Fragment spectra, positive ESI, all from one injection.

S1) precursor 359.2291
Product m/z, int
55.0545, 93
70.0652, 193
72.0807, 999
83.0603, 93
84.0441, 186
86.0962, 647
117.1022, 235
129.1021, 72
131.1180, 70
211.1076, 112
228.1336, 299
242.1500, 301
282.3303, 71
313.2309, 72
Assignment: [M+H]+ of C16H30N4O5; a weak lead is Leu-Gln-Val, CC(C)CC(N)C(=O)NC(CCC(N)=O)C(=O)NC(C(=O)O)C(C)C or something close to it. Retention time: 3.7 min.
Chance of each structure for C16H30N4O5 [M+H]+: Leu-Gln-Val, CC(C)CC(N)C(=O)NC(CCC(N)=O)C(=O)NC(C(=O)O)C(C)C (0.07) | Val-Gln-Ile, CCC(C)C(NC(=O)C(CCC(N)=O)NC(=O)C(N)C(C)C)C(=O)O (0.05) | Val-Gln-Leu, CC(C)CC(NC(=O)C(CCC(N)=O)NC(=O)C(N)C(C)C)C(=O)O (0.04) | something else (0.84)
Assigned peaks: 55.0545 = C4H7+ | 70.0652 = C4H8N+ | 72.0807 = C4H10N+ | 83.0603 = C4H7N2+ | 84.0441 = C4H6NO+ | 86.0962 = C5H12N+ | 117.1022 = C5H13N2O+ | 129.1021 = C6H13N2O+ | 131.1180 = C6H15N2O+ | 211.1076 = C10H15N2O3+ loss of C6H16N2O2 | 228.1336 = C10H18N3O3+ loss of C6H13NO2 | 242.1500 = C11H20N3O3+ loss of C5H11NO2

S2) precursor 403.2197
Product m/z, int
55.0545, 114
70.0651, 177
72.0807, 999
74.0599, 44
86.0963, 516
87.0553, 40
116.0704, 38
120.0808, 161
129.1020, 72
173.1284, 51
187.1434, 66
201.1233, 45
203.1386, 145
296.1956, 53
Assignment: Likely formula C17H30N4O7 ([M+H]+, ion C17H31N4O7+). Retention time: 3.6 min.
Assigned peaks: 55.0545 = C4H7+ | 70.0651 = C4H8N+ | 72.0807 = C4H10N+ | 74.0599 = C3H8NO+ | 86.0963 = C5H12N+ | 87.0553 = C3H7N2O+ | 120.0808 = C8H10N+ | 129.1020 = C6H13N2O+ | 173.1284 = C8H17N2O2+ | 187.1434 = C9H19N2O2+ | 201.1233 = C9H17N2O3+ | 203.1386 = C9H19N2O3+ | 296.1956 = C15H26N3O3+ loss of C2H5NO4

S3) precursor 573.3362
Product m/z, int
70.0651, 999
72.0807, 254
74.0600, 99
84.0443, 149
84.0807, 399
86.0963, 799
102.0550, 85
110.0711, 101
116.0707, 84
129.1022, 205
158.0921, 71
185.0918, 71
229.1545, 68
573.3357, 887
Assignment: Best ion formula, uncertain: C24H45N8O8+. Retention time: 3.6 min.
Assigned peaks: 70.0651 = C4H8N+ | 72.0807 = C4H10N+ | 74.0600 = C3H8NO+ | 84.0443 = C4H6NO+ | 84.0807 = C5H10N+ | 86.0963 = C5H12N+ | 102.0550 = C4H8NO2+ | 110.0711 = C5H8N3+ | 116.0707 = C5H10NO2+ | 129.1022 = C6H13N2O+ | 158.0921 = C6H12N3O2+ | 185.0918 = C8H13N2O3+ | 229.1545 = C11H21N2O3+ | 573.3357 = C24H45N8O8+ precursor

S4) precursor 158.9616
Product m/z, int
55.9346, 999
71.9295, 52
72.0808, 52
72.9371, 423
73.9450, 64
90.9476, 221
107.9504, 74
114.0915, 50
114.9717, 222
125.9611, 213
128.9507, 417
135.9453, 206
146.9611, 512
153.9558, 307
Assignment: Reads as inorganic or metal-containing ion. Retention time: 3.7 min.

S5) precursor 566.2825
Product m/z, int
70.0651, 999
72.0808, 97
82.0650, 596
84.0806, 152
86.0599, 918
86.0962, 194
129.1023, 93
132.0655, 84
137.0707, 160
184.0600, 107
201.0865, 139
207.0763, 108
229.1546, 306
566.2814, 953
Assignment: Likely formula C26H39N5O9 ([M+H]+, ion C26H40N5O9+). This scan alone may not settle the call. Retention time: 3.8 min.
Chance of each structure for C26H39N5O9 [M+H]+: CC(C)C(NC(=O)C(NC(=O)C(CCC(=O)O)NC(=O)C(Cc1ccc(O)cc1)NC(=O)CN)C(C)C)C(=O)O (in silico) (0.10) | something else (0.90)
Assigned peaks: 70.0651 = C4H8N+ | 72.0808 = C4H10N+ | 82.0650 = C5H8N+ | 84.0806 = C5H10N+ | 86.0599 = C4H8NO+ | 86.0962 = C5H12N+ | 129.1023 = C6H13N2O+ | 132.0655 = C5H10NO3+ | 137.0707 = C7H9N2O+ | 184.0600 = C8H10NO4+ | 201.0865 = C8H13N2O4+ | 207.0763 = C10H11N2O3+ | 229.1546 = C11H21N2O3+ | 566.2814 = C26H40N5O9+ precursor

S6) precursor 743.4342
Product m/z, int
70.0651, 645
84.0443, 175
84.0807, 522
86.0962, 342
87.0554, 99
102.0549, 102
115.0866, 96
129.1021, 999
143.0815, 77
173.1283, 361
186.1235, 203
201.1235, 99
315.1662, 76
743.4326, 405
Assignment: Fragments with one fitting formula: 173.1283 C8H17N2O2+, 143.0815 C6H11N2O2+, 129.1021 C6H13N2O+, 115.0866 C5H11N2O+, 102.0549 C4H8NO2+, 87.0554 C3H7N2O+, 86.0962 C5H12N+, 84.0807 C5H10N+, 84.0443 C4H6NO+, 70.0651 C4H8N+. Retention time: 3.6 min.

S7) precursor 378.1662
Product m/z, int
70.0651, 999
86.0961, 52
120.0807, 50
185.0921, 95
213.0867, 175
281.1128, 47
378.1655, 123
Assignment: Likely Pro-Asp-Phe, O=C(O)CC(NC(=O)C1CCCN1)C(=O)NC(Cc1ccccc1)C(=O)O or a close isomer (C18H23N3O6, [M+H]+). Retention time: 3.6 min.
Chance of each structure for C18H23N3O6 [M+H]+: Pro-Asp-Phe, O=C(O)CC(NC(=O)C1CCCN1)C(=O)NC(Cc1ccccc1)C(=O)O (0.75) | something else (0.25)
Assigned peaks: 70.0651 = C4H8N+ | 86.0961 = C5H12N+ | 120.0807 = C8H10N+ | 185.0921 = C8H13N2O3+ loss of C10H11NO3 | 213.0867 = C9H13N2O4+ loss of C9H11NO2 | 281.1128 = C13H17N2O5+ loss of C5H7NO | 378.1655 = C18H24N3O6+ precursor

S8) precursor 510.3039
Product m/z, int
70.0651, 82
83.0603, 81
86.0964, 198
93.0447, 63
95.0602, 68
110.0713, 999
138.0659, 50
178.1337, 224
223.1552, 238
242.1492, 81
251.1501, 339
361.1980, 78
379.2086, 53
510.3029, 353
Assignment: Likely formula C23H39N7O6 ([M+H]+, ion C23H40N7O6+). Retention time: 3.7 min.
Assigned peaks: 70.0651 = C4H8N+ | 83.0603 = C4H7N2+ | 86.0964 = C5H12N+ | 93.0447 = C5H5N2+ | 95.0602 = C5H7N2+ | 110.0713 = C5H8N3+ | 138.0659 = C6H8N3O+ | 178.1337 = C10H16N3+ | 223.1552 = C11H19N4O+ | 242.1492 = C11H20N3O3+ | 251.1501 = C12H19N4O2+ | 361.1980 = C17H25N6O3+ loss of C6H15NO3 | 379.2086 = C17H27N6O4+ loss of C6H13NO2 | 510.3029 = C23H40N7O6+ precursor

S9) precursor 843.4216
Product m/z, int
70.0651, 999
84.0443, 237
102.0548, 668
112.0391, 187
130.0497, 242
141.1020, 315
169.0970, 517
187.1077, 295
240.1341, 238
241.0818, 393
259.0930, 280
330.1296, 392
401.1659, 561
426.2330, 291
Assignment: Fragments with one fitting formula: 169.0970 C8H13N2O2+, 141.1020 C7H13N2O+, 130.0497 C5H8NO3+, 112.0391 C5H6NO2+, 102.0548 C4H8NO2+, 84.0443 C4H6NO+, 70.0651 C4H8N+. Retention time: 3.5 min.

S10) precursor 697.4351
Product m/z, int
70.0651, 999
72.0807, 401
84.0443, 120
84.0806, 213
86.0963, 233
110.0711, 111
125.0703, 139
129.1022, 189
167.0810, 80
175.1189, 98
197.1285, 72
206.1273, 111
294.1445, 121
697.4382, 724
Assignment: Fragments with one fitting formula: 129.1022 C6H13N2O+, 110.0711 C5H8N3+, 86.0963 C5H12N+, 84.0806 C5H10N+, 84.0443 C4H6NO+, 72.0807 C4H10N+, 70.0651 C4H8N+. Retention time: 3.6 min.

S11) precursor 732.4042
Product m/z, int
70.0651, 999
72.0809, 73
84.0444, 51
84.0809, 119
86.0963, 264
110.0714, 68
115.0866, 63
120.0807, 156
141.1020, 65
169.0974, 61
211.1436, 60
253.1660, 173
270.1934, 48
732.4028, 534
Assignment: Best ion formula, uncertain: C34H54N9O9+. Retention time: 3.9 min.
Assigned peaks: 70.0651 = C4H8N+ | 72.0809 = C4H10N+ | 84.0444 = C4H6NO+ | 84.0809 = C5H10N+ | 86.0963 = C5H12N+ | 110.0714 = C5H8N3+ | 115.0866 = C5H11N2O+ | 120.0807 = C8H10N+ | 141.1020 = C7H13N2O+ | 169.0974 = C8H13N2O2+ | 211.1436 = C11H19N2O2+ | 253.1660 = C12H21N4O2+ | 732.4028 = C34H54N9O9+ precursor

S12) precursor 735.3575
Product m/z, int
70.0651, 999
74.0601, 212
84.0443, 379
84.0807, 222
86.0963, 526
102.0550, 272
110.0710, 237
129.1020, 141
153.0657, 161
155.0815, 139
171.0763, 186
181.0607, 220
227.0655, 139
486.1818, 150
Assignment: Best ion formula, uncertain: C30H52N7O14+. The selected precursor is its M+1 isotope peak. Retention time: 3.9 min.

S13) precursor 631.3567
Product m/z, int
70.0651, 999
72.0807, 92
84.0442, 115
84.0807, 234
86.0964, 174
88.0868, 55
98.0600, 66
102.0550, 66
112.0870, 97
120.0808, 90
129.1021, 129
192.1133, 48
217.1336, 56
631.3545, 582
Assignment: Best ion formula, uncertain: C30H47N8O7+. Retention time: 3.5 min.
Assigned peaks: 70.0651 = C4H8N+ | 72.0807 = C4H10N+ | 84.0442 = C4H6NO+ | 84.0807 = C5H10N+ | 86.0964 = C5H12N+ | 88.0868 = C3H10N3+ | 98.0600 = C5H8NO+ | 102.0550 = C4H8NO2+ | 112.0870 = C5H10N3+ | 120.0808 = C8H10N+ | 129.1021 = C6H13N2O+ | 192.1133 = C10H14N3O+ | 217.1336 = C13H17N2O+ | 631.3545 = C30H47N8O7+ precursor

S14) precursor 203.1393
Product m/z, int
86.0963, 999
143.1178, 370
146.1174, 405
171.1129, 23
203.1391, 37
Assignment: [M+H]+ of C9H18N2O3; a weak lead is methyl (2S)-2-[(2-aminoacetyl)amino]-4-methylpentanoate, COC(=O)C(CC(C)C)NC(=O)CN or something close to it. Likely class: Carboxylic acids and derivatives. Retention time: 3.7 min.
Chance of each structure for C9H18N2O3 [M+H]+: methyl (2S)-2-[(2-aminoacetyl)amino]-4-methylpentanoate, COC(=O)C(CC(C)C)NC(=O)CN (0.66) | methyl (2S,3S)-2-[(2-aminoacetyl)amino]-3-methylpentanoate, CCC(C)C(NC(=O)CN)C(=O)OC (0.03) | something else (0.31)
Assigned peaks: 86.0963 = C5H12N+ loss of C4H7NO3 | 143.1178 = C7H15N2O+ loss of C2H4O2 | 146.1174 = C7H16NO2+ loss of C2H3NO | 203.1391 = C9H19N2O3+ precursor

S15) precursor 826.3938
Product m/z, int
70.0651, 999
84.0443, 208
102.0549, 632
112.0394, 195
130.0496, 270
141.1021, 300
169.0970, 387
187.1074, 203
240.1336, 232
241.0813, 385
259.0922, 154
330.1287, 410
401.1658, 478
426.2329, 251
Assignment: Likely formula C35H55N9O14 ([M+H]+, ion C35H56N9O14+). Retention time: 3.6 min.
Chance of each structure for C35H55N9O14 [M+H]+: CC(=O)NC(CO)C(=O)NC(CCC(=O)O)C(=O)NC(C)C(=O)NC(C)C(=O)N1CCCC1C(=O)NC(C)C(=O)NC(C)C(=O)N1CCCC1C(=O)NC(C)C(=O)O (in silico) (0.21) | something else (0.79)
Assigned peaks: 70.0651 = C4H8N+ | 84.0443 = C4H6NO+ | 102.0549 = C4H8NO2+ | 112.0394 = C5H6NO2+ | 130.0496 = C5H8NO3+ | 141.1021 = C7H13N2O+ | 169.0970 = C8H13N2O2+ | 187.1074 = C8H15N2O3+ | 240.1336 = C11H18N3O3+ | 241.0813 = C10H13N2O5+ | 259.0922 = C10H15N2O6+

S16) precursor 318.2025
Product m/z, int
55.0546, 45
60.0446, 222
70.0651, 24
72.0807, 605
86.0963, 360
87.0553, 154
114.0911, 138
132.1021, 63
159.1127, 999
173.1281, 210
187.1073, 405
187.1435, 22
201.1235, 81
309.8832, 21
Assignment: [M+H]+ of C14H27N3O5; a weak lead is Ser-Val-Leu, CC(C)CC(NC(=O)C(NC(=O)C(N)CO)C(C)C)C(=O)O or something close to it. Likely class: Carboxylic acids and derivatives. Retention time: 3.7 min.
Chance of each structure for C14H27N3O5 [M+H]+: Ser-Val-Ile, CCC(C)C(NC(=O)C(NC(=O)C(N)CO)C(C)C)C(=O)O (0.20) | Ser-Val-Leu, CC(C)CC(NC(=O)C(NC(=O)C(N)CO)C(C)C)C(=O)O (0.15) | Ser-Leu-Val, CC(C)CC(NC(=O)C(N)CO)C(=O)NC(C(=O)O)C(C)C (0.07) | something else (0.58)
Assigned peaks: 55.0546 = C4H7+ | 60.0446 = C2H6NO+ | 72.0807 = C4H10N+ | 86.0963 = C5H12N+ | 87.0553 = C3H7N2O+ | 114.0911 = C6H12NO+ | 132.1021 = C6H14NO2+ loss of C8H14N2O3 | 159.1127 = C7H15N2O2+ loss of C7H13NO3 | 173.1281 = C8H17N2O2+ loss of C6H11NO3 | 187.1073 = C8H15N2O3+ loss of C6H13NO2 | 201.1235 = C9H17N2O3+ loss of C5H11NO2

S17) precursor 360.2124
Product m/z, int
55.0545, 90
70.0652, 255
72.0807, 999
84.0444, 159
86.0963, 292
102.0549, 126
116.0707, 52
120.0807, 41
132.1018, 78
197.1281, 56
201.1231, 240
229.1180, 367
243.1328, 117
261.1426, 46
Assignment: Likely formula C16H29N3O6 ([M+H]+, ion C16H30N3O6+). Retention time: 3.8 min.
Chance of each structure for C16H29N3O6 [M+H]+: Val-Glu-Ile, CCC(C)C(NC(=O)C(CCC(=O)O)NC(=O)C(N)C(C)C)C(=O)O (0.07) | Glu-Val-Ile, CCC(C)C(NC(=O)C(NC(=O)C(N)CCC(=O)O)C(C)C)C(=O)O (0.03) | something else (0.90)
Assigned peaks: 55.0545 = C4H7+ | 70.0652 = C4H8N+ | 72.0807 = C4H10N+ | 84.0444 = C4H6NO+ | 86.0963 = C5H12N+ | 102.0549 = C4H8NO2+ | 116.0707 = C5H10NO2+ | 120.0807 = C8H10N+ | 132.1018 = C6H14NO2+ | 197.1281 = C10H17N2O2+ loss of C6H13NO4 | 201.1231 = C9H17N2O3+ loss of C7H13NO3 | 229.1180 = C10H17N2O4+ loss of C6H13NO2 | 243.1328 = C11H19N2O4+ loss of C5H11NO2

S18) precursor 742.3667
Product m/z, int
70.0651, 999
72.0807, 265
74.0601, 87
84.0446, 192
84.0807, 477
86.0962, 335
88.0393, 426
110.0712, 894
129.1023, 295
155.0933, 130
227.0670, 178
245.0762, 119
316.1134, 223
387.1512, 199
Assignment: Fragments with one fitting formula: 129.1023 C6H13N2O+, 110.0712 C5H8N3+, 88.0393 C3H6NO2+, 86.0962 C5H12N+, 84.0807 C5H10N+, 84.0446 C4H6NO+, 74.0601 C3H8NO+, 72.0807 C4H10N+, 70.0651 C4H8N+. Retention time: 3.7 min.

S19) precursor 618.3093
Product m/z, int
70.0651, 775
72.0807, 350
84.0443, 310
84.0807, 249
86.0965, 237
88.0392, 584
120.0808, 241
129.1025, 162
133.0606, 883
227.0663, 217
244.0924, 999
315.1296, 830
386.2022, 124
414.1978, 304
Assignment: Likely formula C25H43N7O11 ([M+H]+, ion C25H44N7O11+). Likely class: Carboxylic acids and derivatives. Retention time: 3.5 min.
Chance of each structure for C25H43N7O11 [M+H]+: CC(NC(=O)C(CCC(N)=O)NC(=O)C(N)CC(=O)O)C(=O)NC(C(=O)NC(CO)C(=O)NC(C(=O)O)C(C)C)C(C)C (in silico) (0.15) | something else (0.85)
Assigned peaks: 70.0651 = C4H8N+ | 72.0807 = C4H10N+ | 84.0443 = C4H6NO+ | 84.0807 = C5H10N+ | 86.0965 = C5H12N+ | 88.0392 = C3H6NO2+ | 120.0808 = C8H10N+ | 129.1025 = C6H13N2O+ | 133.0606 = C4H9N2O3+ | 227.0663 = C9H11N2O5+ | 244.0924 = C9H14N3O5+

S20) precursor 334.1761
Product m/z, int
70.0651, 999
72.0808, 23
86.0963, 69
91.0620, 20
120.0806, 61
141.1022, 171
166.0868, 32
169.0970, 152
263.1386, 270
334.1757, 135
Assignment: Likely Ala-Pro-Phe, CC(N)C(=O)N1CCCC1C(=O)NC(Cc1ccccc1)C(=O)O or a close isomer (C17H23N3O4, [M+H]+). Likely class: Polypeptides. Retention time: 3.7 min.
Chance of each structure for C17H23N3O4 [M+H]+: Ala-Pro-Phe, CC(N)C(=O)N1CCCC1C(=O)NC(Cc1ccccc1)C(=O)O (0.75) | something else (0.25)
Assigned peaks: 70.0651 = C4H8N+ | 86.0963 = C5H12N+ | 120.0806 = C8H10N+ | 141.1022 = C7H13N2O+ loss of C10H11NO3 | 169.0970 = C8H13N2O2+ loss of C9H11NO2 | 263.1386 = C14H19N2O3+ loss of C3H5NO | 334.1757 = C17H24N3O4+ precursor

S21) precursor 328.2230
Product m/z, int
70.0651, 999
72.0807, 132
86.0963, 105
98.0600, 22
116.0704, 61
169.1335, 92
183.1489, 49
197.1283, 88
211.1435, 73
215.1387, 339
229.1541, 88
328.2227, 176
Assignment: [M+H]+ of C16H29N3O4; a weak lead is CCC(C)C(NC(=O)C1CCCN1C(=O)C(N)C(C)C)C(=O)O or something close to it. Retention time: 3.8 min.
Chance of each structure for C16H29N3O4 [M+H]+: Ile-Pro-Val, CCC(C)C(N)C(=O)N1CCCC1C(=O)NC(C(=O)O)C(C)C (0.28) | Leu-Pro-Val, CC(C)CC(N)C(=O)N1CCCC1C(=O)NC(C(=O)O)C(C)C (0.10) | CCC(C)C(NC(=O)C1CCCN1C(=O)C(N)C(C)C)C(=O)O (0.03) | something else (0.59)
Assigned peaks: 70.0651 = C4H8N+ | 72.0807 = C4H10N+ | 86.0963 = C5H12N+ | 116.0704 = C5H10NO2+ | 169.1335 = C9H17N2O+ loss of C7H13NO3 | 183.1489 = C10H19N2O+ loss of C6H11NO3 | 197.1283 = C10H17N2O2+ loss of C6H13NO2 | 211.1435 = C11H19N2O2+ loss of C5H11NO2 | 215.1387 = C10H19N2O3+ loss of C6H11NO | 229.1541 = C11H21N2O3+ loss of C5H9NO | 328.2227 = C16H30N3O4+ precursor

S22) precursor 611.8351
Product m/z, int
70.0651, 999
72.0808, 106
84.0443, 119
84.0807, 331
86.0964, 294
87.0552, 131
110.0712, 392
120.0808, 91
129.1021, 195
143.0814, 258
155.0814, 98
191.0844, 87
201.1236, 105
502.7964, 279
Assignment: Fragments with one fitting formula: 155.0814 C7H11N2O2+, 143.0814 C6H11N2O2+, 129.1021 C6H13N2O+, 120.0808 C8H10N+, 110.0712 C5H8N3+, 87.0552 C3H7N2O+, 86.0964 C5H12N+, 84.0807 C5H10N+, 84.0443 C4H6NO+, 72.0808 C4H10N+, 70.0651 C4H8N+. Retention time: 3.7 min.

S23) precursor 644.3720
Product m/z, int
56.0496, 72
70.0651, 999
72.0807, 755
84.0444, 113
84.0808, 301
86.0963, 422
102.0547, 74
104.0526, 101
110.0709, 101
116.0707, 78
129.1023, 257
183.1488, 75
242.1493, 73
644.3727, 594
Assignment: Fragments with one fitting formula: 129.1023 C6H13N2O+, 116.0707 C5H10NO2+, 110.0709 C5H8N3+, 102.0547 C4H8NO2+, 86.0963 C5H12N+, 84.0808 C5H10N+, 84.0444 C4H6NO+, 72.0807 C4H10N+, 70.0651 C4H8N+, 56.0496 C3H6N+. Retention time: 3.9 min.

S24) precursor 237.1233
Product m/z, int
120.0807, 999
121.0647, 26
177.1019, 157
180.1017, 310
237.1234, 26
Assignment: Likely methyl (2S)-2-[(2-aminoacetyl)amino]-3-phenylpropanoate, COC(=O)C(Cc1ccccc1)NC(=O)CN or a close isomer (C12H16N2O3, [M+H]+). Likely class: Carboxylic acids and derivatives. Retention time: 3.8 min.
Chance of each structure for C12H16N2O3 [M+H]+: methyl (2S)-2-[(2-aminoacetyl)amino]-3-phenylpropanoate, COC(=O)C(Cc1ccccc1)NC(=O)CN (0.75) | something else (0.25)
Assigned peaks: 120.0807 = C8H10N+ loss of C4H7NO3 | 177.1019 = C10H13N2O+ loss of C2H4O2 | 180.1017 = C10H14NO2+ loss of C2H3NO | 237.1234 = C12H17N2O3+ precursor

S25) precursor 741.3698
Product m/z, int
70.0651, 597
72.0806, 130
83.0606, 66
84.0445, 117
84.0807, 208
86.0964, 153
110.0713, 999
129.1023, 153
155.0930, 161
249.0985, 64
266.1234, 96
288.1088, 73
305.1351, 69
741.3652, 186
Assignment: Likely formula C31H52N10O9S ([M+H]+, ion C31H53N10O9S+). Likely class: Carboxylic acids and derivatives. Retention time: 3.7 min.
Assigned peaks: 70.0651 = C4H8N+ | 72.0806 = C4H10N+ | 83.0606 = C4H7N2+ | 84.0445 = C4H6NO+ | 84.0807 = C5H10N+ | 86.0964 = C5H12N+ | 110.0713 = C5H8N3+ | 129.1023 = C6H13N2O+ | 155.0930 = C6H11N4O+ | 741.3652 = C31H53N10O9S+ precursor

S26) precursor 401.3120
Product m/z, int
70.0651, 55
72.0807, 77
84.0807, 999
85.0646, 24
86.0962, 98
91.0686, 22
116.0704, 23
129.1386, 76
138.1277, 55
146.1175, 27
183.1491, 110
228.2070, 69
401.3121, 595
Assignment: Best ion formula, uncertain: C20H41N4O4+. Retention time: 3.7 min.
Assigned peaks: 70.0651 = C4H8N+ | 72.0807 = C4H10N+ | 84.0807 = C5H10N+ | 86.0962 = C5H12N+ | 129.1386 = C7H17N2+ | 138.1277 = C9H16N+ | 183.1491 = C10H19N2O+ | 228.2070 = C12H26N3O+ loss of C8H15NO3 | 401.3121 = C20H41N4O4+ precursor

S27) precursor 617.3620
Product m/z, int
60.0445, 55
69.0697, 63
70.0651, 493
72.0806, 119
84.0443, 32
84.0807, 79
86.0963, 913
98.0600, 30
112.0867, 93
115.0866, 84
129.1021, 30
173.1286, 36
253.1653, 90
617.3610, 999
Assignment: Likely formula C26H48N8O9 ([M+H]+, ion C26H49N8O9+). Retention time: 3.8 min.
Assigned peaks: 60.0445 = C2H6NO+ | 69.0697 = C5H9+ | 70.0651 = C4H8N+ | 72.0806 = C4H10N+ | 84.0807 = C5H10N+ | 86.0963 = C5H12N+ | 112.0867 = C5H10N3+ | 115.0866 = C5H11N2O+ | 617.3610 = C26H49N8O9+ precursor

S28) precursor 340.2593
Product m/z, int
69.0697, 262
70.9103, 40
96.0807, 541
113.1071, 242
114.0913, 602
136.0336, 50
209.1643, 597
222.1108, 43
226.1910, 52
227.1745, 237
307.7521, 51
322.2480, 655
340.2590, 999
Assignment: Likely O=C1CCCCCNC(=O)CCCCCNC(=O)CCCCCN1 (C18H33N3O3, [M+H]+). Likely class: Lactams. Retention time: 3.9 min.
Chance of each structure for C18H33N3O3 [M+H]+: O=C1CCCCCNC(=O)CCCCCNC(=O)CCCCCN1 (0.75) | something else (0.25)
Assigned peaks: 69.0697 = C5H9+ | 96.0807 = C6H10N+ | 113.1071 = C6H13N2+ | 114.0913 = C6H12NO+ | 209.1643 = C12H21N2O+ loss of C6H13NO2 | 226.1910 = C12H24N3O+ loss of C6H10O2 | 227.1745 = C12H23N2O2+ loss of C6H11NO | 322.2480 = C18H32N3O2+ loss of H2O | 340.2590 = C18H34N3O3+ precursor

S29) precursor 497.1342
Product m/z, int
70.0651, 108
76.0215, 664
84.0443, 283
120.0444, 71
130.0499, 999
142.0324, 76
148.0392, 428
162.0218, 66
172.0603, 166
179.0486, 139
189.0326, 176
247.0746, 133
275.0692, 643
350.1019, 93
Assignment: Likely formula C20H24N4O9S ([M+H]+, ion C20H25N4O9S+). Likely class: Carboxylic acids and derivatives. Retention time: 3.9 min.
Assigned peaks: 70.0651 = C4H8N+ | 76.0215 = C2H6NS+ | 84.0443 = C4H6NO+ | 120.0444 = C7H6NO+ | 130.0499 = C5H8NO3+ | 142.0324 = C6H8NOS+ | 148.0392 = C8H6NO2+ | 162.0218 = C5H8NO3S+ | 172.0603 = C7H10NO4+ | 350.1019 = C12H20N3O7S+ loss of C8H5NO2

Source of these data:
Organism or sample type: Mus musculus
Instrument: Q Exactive
Study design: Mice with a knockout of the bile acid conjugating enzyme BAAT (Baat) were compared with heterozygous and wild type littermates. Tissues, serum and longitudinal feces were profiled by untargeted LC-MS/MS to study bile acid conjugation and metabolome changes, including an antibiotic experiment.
Run details: extract: 70% methanol; material: jejunum; genotype: Baat knockout
Project: BAAT knockout mouse metabolome
